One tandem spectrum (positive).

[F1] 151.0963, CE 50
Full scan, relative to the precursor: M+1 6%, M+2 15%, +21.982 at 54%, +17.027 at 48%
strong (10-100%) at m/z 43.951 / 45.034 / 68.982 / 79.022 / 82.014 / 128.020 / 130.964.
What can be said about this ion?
Likely formula C6H14O4 ([M+H]+, ion C6H15O4+). Some main peaks are unassigned, so the spectrum may be mixed. tR 16.3 min.

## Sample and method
Mass spectrometer: Thermo Orbitrap Exploris 240
Run type: pooled QC
This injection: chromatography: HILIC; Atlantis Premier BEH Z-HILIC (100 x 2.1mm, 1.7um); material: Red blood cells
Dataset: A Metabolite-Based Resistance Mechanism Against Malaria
